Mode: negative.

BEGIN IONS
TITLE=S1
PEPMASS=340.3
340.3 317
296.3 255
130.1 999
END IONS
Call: C20H38NO3-; most likely C20H39NO3 as [M-H]-. No structure assigned. This scan alone may not settle the call. Estimated probability 0.74. Retention 429 s.
Possible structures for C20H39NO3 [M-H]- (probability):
  Leu-C14:0, CCCCCCCCCCCCCC(=O)NC(CC(C)C)C(=O)O, p=0.08
  3-methyl-2-(tetradecanoylamino)pentanoic acid, CCCCCCCCCCCCCC(=O)NC(C(=O)O)C(C)CC, p=0.03
  something else, p=0.89

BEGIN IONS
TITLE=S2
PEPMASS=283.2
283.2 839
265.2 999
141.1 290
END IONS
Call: Ion formula C17H31O3-; adduct and structure open. This scan alone may not settle the call. Retention 436 s.

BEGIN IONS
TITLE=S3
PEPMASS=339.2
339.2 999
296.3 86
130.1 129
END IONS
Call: Best ion formula, uncertain: C19H31O3S-. This scan alone may not settle the call. Retention 438 s.

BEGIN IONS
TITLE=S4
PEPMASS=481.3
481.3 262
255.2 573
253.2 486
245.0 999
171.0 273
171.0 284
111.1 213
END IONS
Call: Likely the lipid LPG 16:1 (C22H43O9P, [M-H]-). This scan alone may not settle the call. Estimated probability 0.77. Retention 423 s.

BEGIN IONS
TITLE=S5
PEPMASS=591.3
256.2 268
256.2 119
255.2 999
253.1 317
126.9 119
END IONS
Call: C29H51O12-; most likely C27H48O10 as [M+CH3COO]-. No structure assigned. This ion alone may not settle the call. Estimated probability 0.85. Retention 426 s.

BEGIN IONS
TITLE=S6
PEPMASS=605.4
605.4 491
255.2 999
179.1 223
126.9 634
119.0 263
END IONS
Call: Best ion formula, uncertain: C30H53O12-. This scan alone may not settle the call. Estimated probability 0.85. Retention 432 s.

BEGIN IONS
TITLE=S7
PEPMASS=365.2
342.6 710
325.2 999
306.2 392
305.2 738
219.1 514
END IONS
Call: Best ion formula, uncertain: C21H26NaO4-. This ion alone may not settle the call. Retention 427 s.

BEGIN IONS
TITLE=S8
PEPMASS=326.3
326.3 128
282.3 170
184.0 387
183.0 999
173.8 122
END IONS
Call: Best ion formula, uncertain: C19H36NO3-. This scan alone may not settle the call. The spectrum may be mixed. Retention 433 s.

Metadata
Organism: Asparagopsis taxiformis
Mass spectrometer: Bruker timsTOF
Preparation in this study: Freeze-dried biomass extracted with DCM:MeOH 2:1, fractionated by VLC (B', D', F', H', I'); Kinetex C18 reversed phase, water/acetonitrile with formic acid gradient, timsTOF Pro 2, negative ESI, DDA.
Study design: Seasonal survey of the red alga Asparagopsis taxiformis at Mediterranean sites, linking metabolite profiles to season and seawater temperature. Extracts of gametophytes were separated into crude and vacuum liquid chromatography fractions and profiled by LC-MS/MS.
Material: gametophyte thalli
Sampling year: 2021
Time: Fall
Sample metadata: sample source: sample
Title: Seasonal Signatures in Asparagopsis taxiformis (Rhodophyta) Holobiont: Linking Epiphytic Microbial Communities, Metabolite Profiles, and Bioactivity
